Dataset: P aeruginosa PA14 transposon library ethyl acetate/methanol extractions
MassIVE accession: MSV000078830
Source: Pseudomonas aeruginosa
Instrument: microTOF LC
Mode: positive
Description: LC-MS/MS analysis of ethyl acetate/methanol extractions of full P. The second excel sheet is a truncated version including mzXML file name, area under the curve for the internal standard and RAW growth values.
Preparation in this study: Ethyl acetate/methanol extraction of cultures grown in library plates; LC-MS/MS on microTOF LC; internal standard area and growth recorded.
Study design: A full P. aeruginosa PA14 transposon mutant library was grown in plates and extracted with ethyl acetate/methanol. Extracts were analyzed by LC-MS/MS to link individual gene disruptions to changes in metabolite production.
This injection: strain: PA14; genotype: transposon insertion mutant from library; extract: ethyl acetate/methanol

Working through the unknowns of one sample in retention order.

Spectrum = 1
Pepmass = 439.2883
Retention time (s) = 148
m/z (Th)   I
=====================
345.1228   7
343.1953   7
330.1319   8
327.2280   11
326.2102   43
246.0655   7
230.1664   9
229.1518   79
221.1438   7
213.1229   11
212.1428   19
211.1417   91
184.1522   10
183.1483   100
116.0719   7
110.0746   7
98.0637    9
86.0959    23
Likely formula C22H38N4O5 ([M+H]+, ion C22H39N4O5+). This scan alone may not settle the call.
Assigned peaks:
  343.1953 C15H27N4O5+ loss of C7H12
  327.2280 C17H31N2O4+
  230.1664 C14H20N3+
  213.1229 C10H17N2O3+
  183.1483 C10H19N2O+
  116.0719 C5H10NO2+
  86.0959 C5H12N+

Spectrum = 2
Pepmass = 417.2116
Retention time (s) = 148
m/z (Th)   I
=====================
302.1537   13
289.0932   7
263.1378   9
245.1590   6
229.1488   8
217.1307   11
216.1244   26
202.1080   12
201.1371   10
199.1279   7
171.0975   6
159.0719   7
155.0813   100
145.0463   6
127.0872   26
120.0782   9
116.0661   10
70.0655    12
Likely formula C21H28N4O5 ([M+H]+, ion C21H29N4O5+). This scan alone may not settle the call.
Possible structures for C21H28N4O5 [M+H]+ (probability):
  NC(Cc1ccccc1)C(=O)N1CCCC1C(=O)NCC(=O)N1CCCC1C(=O)O, p=0.08
  O=C(CNC(=O)C1CCCN1)NC(Cc1ccccc1)C(=O)N1CCCC1C(=O)O (in silico), p=0.04
  NCC(=O)N1CCCC1C(=O)NC(Cc1ccccc1)C(=O)N1CCCC1C(=O)O (in silico), p=0.03
  something else, p=0.85
Assigned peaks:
  289.0932 C13H13N4O4+
  245.1590 C10H21N4O3+
  216.1244 C10H18NO4+
  202.1080 C9H16NO4+
  201.1371 C13H17N2+
  155.0813 C7H11N2O2+
  127.0872 C6H11N2O+
  70.0655 C4H8N+

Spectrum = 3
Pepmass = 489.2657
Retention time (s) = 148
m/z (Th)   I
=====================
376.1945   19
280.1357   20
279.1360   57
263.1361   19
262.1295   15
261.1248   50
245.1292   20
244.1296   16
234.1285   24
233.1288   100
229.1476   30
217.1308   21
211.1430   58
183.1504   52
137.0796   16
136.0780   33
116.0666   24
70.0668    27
Tentatively CC(C)CC(N)C(=O)N1CCCC1C(=O)NC(Cc1ccc(O)cc1)C(=O)N1CCCC1C(=O)O or a related isomer (C25H36N4O6, [M+H]+). Likely class: Polypeptides.
Possible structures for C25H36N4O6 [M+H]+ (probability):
  CC(C)CC(N)C(=O)N1CCCC1C(=O)NC(Cc1ccc(O)cc1)C(=O)N1CCCC1C(=O)O, p=0.38
  CCC(C)C(N)C(=O)N1CCCC1C(=O)NC(Cc1ccc(O)cc1)C(=O)N1CCCC1C(=O)O (in silico), p=0.06
  something else, p=0.56
Assigned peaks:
  376.1945 C24H26NO3+
  280.1357 C18H18NO2+
  245.1292 C14H17N2O2+
  244.1296 C10H18N3O4+
  234.1285 C17H16N+
  233.1288 C13H17N2O2+
  217.1308 C8H17N4O3+
  211.1430 C11H19N2O2+
  183.1504 C10H19N2O+
  70.0668 C4H8N+

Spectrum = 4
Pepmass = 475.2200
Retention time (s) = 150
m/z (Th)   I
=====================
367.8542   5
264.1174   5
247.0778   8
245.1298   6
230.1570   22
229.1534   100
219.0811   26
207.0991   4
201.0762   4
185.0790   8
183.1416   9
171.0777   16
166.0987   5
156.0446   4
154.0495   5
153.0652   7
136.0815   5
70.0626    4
Likely formula C20H34N4O7S ([M+H]+, ion C20H35N4O7S+).
Possible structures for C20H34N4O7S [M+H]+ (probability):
  CCC(C)C(NC(=O)C1CCCN1C(=O)C(CCSC)NC(=O)C(N)CC(=O)O)C(=O)O (in silico), p=0.10
  CSCCC(NC(=O)C(N)CC(=O)O)C(=O)N1CCCC1C(=O)NC(CC(C)C)C(=O)O (in silico), p=0.04
  something else, p=0.86
Assigned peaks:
  229.1534 C11H21N2O3+
  171.0777 C7H11N2O3+
  154.0495 C7H8NO3+
  153.0652 C7H9N2O2+

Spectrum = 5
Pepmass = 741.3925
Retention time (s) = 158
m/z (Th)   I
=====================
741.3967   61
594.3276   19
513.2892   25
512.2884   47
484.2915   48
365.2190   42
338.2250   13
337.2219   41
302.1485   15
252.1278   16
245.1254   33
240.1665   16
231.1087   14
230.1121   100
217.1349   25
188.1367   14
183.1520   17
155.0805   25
Tentatively CCC(C)C(NC(=O)C1CCCN1C(=O)CNC(=O)C1CCCN1C(=O)C(N)Cc1ccccc1)C(=O)N1CCCC1C(=O)NC(CC(N)=O)C(=O)O or a related isomer (C36H52N8O9, [M+H]+).
Possible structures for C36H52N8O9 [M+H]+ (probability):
  CCC(C)C(NC(=O)C1CCCN1C(=O)CNC(=O)C1CCCN1C(=O)C(N)Cc1ccccc1)C(=O)N1CCCC1C(=O)NC(CC(N)=O)C(=O)O, p=0.61
  CC(C)CC(NC(=O)C1CCCN1C(=O)CNC(=O)C1CCCN1C(=O)C(N)Cc1ccccc1)C(=O)N1CCCC1C(=O)NC(CC(N)=O)C(=O)O (in silico), p=0.03
  something else, p=0.36
Assigned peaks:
  741.3967 C36H53N8O9+ (precursor)
  252.1278 C7H18N5O5+
  240.1665 C7H22N5O4+
  217.1349 C13H17N2O+

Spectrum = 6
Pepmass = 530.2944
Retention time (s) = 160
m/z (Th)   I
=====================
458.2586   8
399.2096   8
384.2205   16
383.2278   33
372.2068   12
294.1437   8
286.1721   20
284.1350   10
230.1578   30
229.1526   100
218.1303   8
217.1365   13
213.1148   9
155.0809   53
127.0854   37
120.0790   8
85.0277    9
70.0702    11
Likely formula C27H39N5O6 ([M+H]+, ion C27H40N5O6+). This scan alone may not settle the call.
Possible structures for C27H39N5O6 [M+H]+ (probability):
  CCC(C)C(NC(=O)C1CCCN1C(=O)CNC(=O)C1CCCN1C(=O)C(N)Cc1ccccc1)C(=O)O, p=0.26
  CC(C)CC(NC(=O)C1CCCN1C(=O)CNC(=O)C1CCCN1C(=O)C(N)Cc1ccccc1)C(=O)O (in silico), p=0.06
  CCC(C)C(NC(=O)C1CCCN1C(=O)C(Cc1ccccc1)NC(=O)C1CCCN1C(=O)CN)C(=O)O, p=0.03
  something else, p=0.65
Assigned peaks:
  399.2096 C26H27N2O2+
  383.2278 C18H31N4O5+
  286.1721 C8H24N5O6+
  284.1350 C11H18N5O4+
  229.1526 C11H21N2O3+
  155.0809 C7H11N2O2+
  120.0790 C8H10N+
  85.0277 C4H5O2+

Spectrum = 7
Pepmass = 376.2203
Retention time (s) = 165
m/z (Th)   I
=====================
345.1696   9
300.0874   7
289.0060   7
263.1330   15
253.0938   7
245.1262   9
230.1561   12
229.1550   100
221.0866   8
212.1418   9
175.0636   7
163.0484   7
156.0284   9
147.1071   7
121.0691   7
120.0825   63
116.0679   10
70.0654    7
Best ion formula, uncertain: C20H30N3O4+.
Possible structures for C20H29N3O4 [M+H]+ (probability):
  Phe-Pro-Ile, CCC(C)C(NC(=O)C1CCCN1C(=O)C(N)Cc1ccccc1)C(=O)O, p=0.38
  CC(C)C(NC(=O)C1CCN(C(=O)C(N)Cc2ccccc2)CC1)C(=O)O, p=0.05
  something else, p=0.57
Assigned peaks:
  245.1262 C14H17N2O2+
  229.1550 C11H21N2O3+
  163.0484 C8H7N2O2+
  156.0284 C6H6NO4+
  120.0825 C8H10N+
  70.0654 C4H8N+

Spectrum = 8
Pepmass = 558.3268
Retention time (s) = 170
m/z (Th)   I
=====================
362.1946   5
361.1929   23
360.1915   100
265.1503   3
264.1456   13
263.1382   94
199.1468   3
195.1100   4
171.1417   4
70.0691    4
[M+H]+ of C29H43N5O6; probably CC(C)C(N)C(=O)NC(C(=O)N1CCCC1C(=O)N1CCCC1C(=O)NC(Cc1ccccc1)C(=O)O)C(C)C or a near isomer.
Possible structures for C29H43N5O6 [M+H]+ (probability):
  CC(C)C(N)C(=O)NC(C(=O)N1CCCC1C(=O)N1CCCC1C(=O)NC(Cc1ccccc1)C(=O)O)C(C)C, p=0.77
  something else, p=0.23
Assigned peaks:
  263.1382 C14H19N2O3+

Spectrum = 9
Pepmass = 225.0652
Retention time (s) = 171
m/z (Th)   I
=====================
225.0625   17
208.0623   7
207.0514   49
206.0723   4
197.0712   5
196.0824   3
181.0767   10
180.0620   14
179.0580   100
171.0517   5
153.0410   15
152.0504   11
Best ion formula, uncertain: C13H9N2O2+. This scan alone may not settle the call.

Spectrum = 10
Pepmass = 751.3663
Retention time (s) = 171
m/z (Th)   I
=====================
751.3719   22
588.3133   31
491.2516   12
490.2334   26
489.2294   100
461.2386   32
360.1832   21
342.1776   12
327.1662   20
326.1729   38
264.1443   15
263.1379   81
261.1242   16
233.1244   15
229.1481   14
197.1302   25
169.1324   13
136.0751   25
Best ion formula, uncertain: C38H51N6O10+.
Possible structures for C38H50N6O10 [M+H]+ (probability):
  CC(C)C(NC(=O)C(N)Cc1ccc(O)cc1)C(=O)N1CCCC1C(=O)NC(CCC(=O)O)C(=O)N1CCCC1C(=O)NC(Cc1ccccc1)C(=O)O, p=0.38
  CC(C)C(NC(=O)C1CCCN1C(=O)C(N)Cc1ccc(O)cc1)C(=O)NC(CCC(=O)O)C(=O)N1CCCC1C(=O)NC(Cc1ccccc1)C(=O)O, p=0.06
  something else, p=0.56
Assigned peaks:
  751.3719 C38H51N6O10+ (precursor)
  233.1244 C8H17N4O4+
  169.1324 C9H17N2O+
  136.0751 C8H10NO+

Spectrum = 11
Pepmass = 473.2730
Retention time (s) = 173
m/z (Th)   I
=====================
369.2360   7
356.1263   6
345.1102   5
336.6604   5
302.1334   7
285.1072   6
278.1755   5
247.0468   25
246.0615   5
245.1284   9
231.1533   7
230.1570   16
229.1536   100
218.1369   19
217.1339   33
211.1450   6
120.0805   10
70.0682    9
Best ion formula, uncertain: C25H37N4O5+. This scan alone may not settle the call.
Possible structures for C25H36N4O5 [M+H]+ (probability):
  CCC(C)C(NC(=O)C1CCCN1C(=O)C(Cc1ccccc1)NC(=O)C1CCCN1)C(=O)O (in silico), p=0.12
  something else, p=0.88
Assigned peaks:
  369.2360 C19H33N2O5+
  278.1755 C16H24NO3+
  247.0468 C10H7N4O4+
  245.1284 C14H17N2O2+
  229.1536 C11H21N2O3+
  217.1339 C13H17N2O+
  211.1450 C11H19N2O2+
  120.0805 C8H10N+

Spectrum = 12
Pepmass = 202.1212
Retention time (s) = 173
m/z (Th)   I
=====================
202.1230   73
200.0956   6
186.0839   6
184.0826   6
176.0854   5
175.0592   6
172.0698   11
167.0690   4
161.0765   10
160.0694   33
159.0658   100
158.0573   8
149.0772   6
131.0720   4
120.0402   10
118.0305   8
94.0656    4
Best ion formula, uncertain: C13H16NO+. Much of the strong signal is not assigned to this ion.

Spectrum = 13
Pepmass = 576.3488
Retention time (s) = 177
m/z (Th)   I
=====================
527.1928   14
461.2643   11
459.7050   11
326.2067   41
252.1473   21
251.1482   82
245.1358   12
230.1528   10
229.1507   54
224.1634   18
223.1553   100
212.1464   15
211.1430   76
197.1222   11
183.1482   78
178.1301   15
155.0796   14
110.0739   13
Best ion formula, uncertain: C28H46N7O6+. This scan alone may not settle the call.
Possible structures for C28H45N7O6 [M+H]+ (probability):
  CC(C)CC(NC(=O)C1CCCN1C(=O)C(CC(C)C)NC(=O)C(N)Cc1cnc[nH]1)C(=O)N1CCCC1C(=O)O, p=0.09
  CC(C)CC(N)C(=O)NC(Cc1cnc[nH]1)C(=O)N1CCCC1C(=O)NC(CC(C)C)C(=O)N1CCCC1C(=O)O (in silico), p=0.04
  CCC(C)C(NC(=O)C1CCCN1C(=O)C(NC(=O)C(N)Cc1cnc[nH]1)C(C)CC)C(=O)N1CCCC1C(=O)O (in silico), p=0.03
  something else, p=0.84
Assigned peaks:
  211.1430 C11H19N2O2+
  183.1482 C10H19N2O+
  178.1301 C5H16N5O2+

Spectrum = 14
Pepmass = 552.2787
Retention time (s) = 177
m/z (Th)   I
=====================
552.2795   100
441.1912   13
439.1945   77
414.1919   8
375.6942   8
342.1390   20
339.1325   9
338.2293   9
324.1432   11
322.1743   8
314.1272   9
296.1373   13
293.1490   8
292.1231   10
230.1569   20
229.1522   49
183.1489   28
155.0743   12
Likely formula C27H39N5O6 ([M+Na]+, ion C27H39N5NaO6+). This ion alone may not settle the call.

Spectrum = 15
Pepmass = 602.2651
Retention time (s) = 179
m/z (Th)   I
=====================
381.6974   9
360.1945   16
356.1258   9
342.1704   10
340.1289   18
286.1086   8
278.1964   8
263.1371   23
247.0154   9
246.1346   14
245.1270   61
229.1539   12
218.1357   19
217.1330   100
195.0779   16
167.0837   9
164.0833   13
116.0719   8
Likely formula C29H39N5O7S ([M+H]+, ion C29H40N5O7S+). This scan alone may not settle the call.
Possible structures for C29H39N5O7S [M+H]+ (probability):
  CSCCC(NC(=O)C1CCC(=O)N1)C(=O)N1CCCC1C(=O)NC(Cc1ccccc1)C(=O)N1CCCC1C(=O)O (in silico), p=0.18
  something else, p=0.82
Assigned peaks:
  229.1539 C11H21N2O3+
  217.1330 C13H17N2O+
  116.0719 C5H10NO2+

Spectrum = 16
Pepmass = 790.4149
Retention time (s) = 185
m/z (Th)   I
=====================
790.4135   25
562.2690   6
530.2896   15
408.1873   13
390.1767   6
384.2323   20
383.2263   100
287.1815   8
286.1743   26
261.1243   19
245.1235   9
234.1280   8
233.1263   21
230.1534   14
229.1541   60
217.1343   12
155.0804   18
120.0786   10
[M+H]+ of C41H55N7O9; probably CCC(C)C(NC(=O)C1CCCN1C(=O)CNC(=O)C1CCCN1C(=O)C(Cc1ccccc1)NC(=O)C1CCCN1C(=O)C(N)Cc1ccc(O)cc1)C(=O)O or a near isomer.
Possible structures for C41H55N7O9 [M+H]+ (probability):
  CCC(C)C(NC(=O)C1CCCN1C(=O)CNC(=O)C1CCCN1C(=O)C(Cc1ccccc1)NC(=O)C1CCCN1C(=O)C(N)Cc1ccc(O)cc1)C(=O)O, p=0.71
  something else, p=0.29
Assigned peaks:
  790.4135 C41H56N7O9+ (precursor)
  245.1235 C9H17N4O4+
  230.1534 C15H20NO+
  229.1541 C11H21N2O3+
  217.1343 C13H17N2O+
  155.0804 C7H11N2O2+

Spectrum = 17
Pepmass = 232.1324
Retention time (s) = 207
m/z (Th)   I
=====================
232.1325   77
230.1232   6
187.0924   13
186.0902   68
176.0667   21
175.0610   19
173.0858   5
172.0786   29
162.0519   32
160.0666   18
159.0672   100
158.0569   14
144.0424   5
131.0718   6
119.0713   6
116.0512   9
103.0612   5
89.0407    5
[M+H]+ of C14H17NO2; best candidate, uncertain: 1-hydroxy-2-pentylquinolin-4-one, CCCCCc1cc(=O)c2ccccc2n1O.
Possible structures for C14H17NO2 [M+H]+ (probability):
  1-hydroxy-2-pentylquinolin-4-one, CCCCCc1cc(=O)c2ccccc2n1O, p=0.57
  something else, p=0.43
Assigned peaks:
  232.1325 C14H18NO2+ (precursor)
  186.0902 C12H12NO+ loss of C2H6O
  116.0512 C8H6N+

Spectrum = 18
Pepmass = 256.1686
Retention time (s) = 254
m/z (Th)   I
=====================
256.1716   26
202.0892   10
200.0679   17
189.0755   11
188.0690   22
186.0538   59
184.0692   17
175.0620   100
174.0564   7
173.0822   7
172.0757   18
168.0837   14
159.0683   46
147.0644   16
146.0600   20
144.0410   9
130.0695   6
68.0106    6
Best ion formula, uncertain: C17H22NO+. This scan alone may not settle the call. Much of the strong signal is not assigned to this ion.

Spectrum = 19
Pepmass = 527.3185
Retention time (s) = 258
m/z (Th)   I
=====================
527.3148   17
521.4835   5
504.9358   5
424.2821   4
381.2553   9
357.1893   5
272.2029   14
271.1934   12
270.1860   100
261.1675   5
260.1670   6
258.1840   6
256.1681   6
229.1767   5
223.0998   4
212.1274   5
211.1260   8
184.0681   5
Best ion formula, uncertain: C26H48NaO9+. Much of the strong signal is not assigned to this ion.

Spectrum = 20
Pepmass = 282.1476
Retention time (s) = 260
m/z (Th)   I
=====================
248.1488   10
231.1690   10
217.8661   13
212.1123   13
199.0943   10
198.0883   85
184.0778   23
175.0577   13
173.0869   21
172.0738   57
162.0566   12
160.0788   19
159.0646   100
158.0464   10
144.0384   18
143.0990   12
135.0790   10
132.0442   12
Best ion formula, uncertain: C18H20NO2+. This scan alone may not settle the call. Much of the strong signal is not assigned to this ion.

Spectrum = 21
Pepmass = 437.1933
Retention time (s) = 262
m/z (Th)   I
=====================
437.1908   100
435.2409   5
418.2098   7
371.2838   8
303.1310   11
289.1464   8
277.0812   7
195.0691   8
Best ion formula, uncertain: C24H30NaO6+. This ion alone may not settle the call.

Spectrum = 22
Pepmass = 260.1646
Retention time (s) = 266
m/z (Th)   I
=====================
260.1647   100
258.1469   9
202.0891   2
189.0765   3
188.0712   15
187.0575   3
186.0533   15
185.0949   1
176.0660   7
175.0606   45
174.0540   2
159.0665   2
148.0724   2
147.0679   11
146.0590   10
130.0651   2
Likely formula C16H21NO2 ([M+H]+, ion C16H22NO2+).

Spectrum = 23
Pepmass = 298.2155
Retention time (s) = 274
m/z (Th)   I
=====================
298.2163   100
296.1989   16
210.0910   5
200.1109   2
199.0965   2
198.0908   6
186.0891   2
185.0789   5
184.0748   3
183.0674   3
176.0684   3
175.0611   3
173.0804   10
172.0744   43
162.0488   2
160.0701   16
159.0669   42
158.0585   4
Tentatively CCCCCCCCC=CCc1cc(=O)c2ccccc2[nH]1 or a related isomer (C20H27NO, [M+H]+).
Possible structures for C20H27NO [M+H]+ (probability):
  CCCCCCCCC=CCc1cc(=O)c2ccccc2[nH]1, p=0.51
  2-[(E)-dec-1-enyl]-1-methylquinolin-4-one, CCCCCCCCC=Cc1cc(=O)c2ccccc2n1C, p=0.06
  2-octyl-1-prop-1-enylquinolin-4-one, CC=Cn1c(CCCCCCCC)cc(=O)c2ccccc21, p=0.04
  something else, p=0.39
Assigned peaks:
  298.2163 C20H28NO+ (precursor)
  198.0908 C13H12NO+
  186.0891 C12H12NO+
  184.0748 C12H10NO+
  172.0744 C11H10NO+
  158.0585 C10H8NO+

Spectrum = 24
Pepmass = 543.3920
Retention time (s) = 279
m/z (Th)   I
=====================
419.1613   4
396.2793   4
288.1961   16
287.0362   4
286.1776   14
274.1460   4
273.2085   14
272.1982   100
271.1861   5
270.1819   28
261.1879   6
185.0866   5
Best ion formula, uncertain: C36H51N2O2+.
Assigned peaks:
  288.1961 C18H26NO2+
  286.1776 C18H24NO2+
  272.1982 C18H26NO+
  270.1819 C18H24NO+
  261.1879 C17H25O2+

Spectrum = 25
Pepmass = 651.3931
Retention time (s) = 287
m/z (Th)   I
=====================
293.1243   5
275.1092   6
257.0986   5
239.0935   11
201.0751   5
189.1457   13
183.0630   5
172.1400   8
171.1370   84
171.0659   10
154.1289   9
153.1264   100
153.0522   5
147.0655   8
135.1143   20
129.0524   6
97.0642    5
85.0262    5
Tentatively Rha-Rha-C10-C10, CCCCCCCC(CC(=O)O)OC(=O)CC(CCCCCCC)OC1OC(C)C(O)C(O)C1OC1OC(C)C(O)C(O)C1O or a related isomer (C32H58O13, [M+H]+).
Possible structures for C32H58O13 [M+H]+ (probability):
  Rha-Rha-C10-C10, CCCCCCCC(CC(=O)O)OC(=O)CC(CCCCCCC)OC1OC(C)C(O)C(O)C1OC1OC(C)C(O)C(O)C1O, p=0.60
  CCCCCCCC(CC(=O)O)OC(=O)CC(CCCCCCC)OC1OC(C)C(O)C(OC2OC(C)C(O)C(O)C2O)C1O, p=0.12
  something else, p=0.28
Assigned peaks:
  293.1243 C12H21O8+
  257.0986 C19H13O+
  239.0935 C12H15O5+
  201.0751 C9H13O5+
  183.0630 C9H11O4+
  171.1370 C10H19O2+
  171.0659 C8H11O4+
  153.1264 C10H17O+
  147.0655 C6H11O4+
  97.0642 C6H9O+
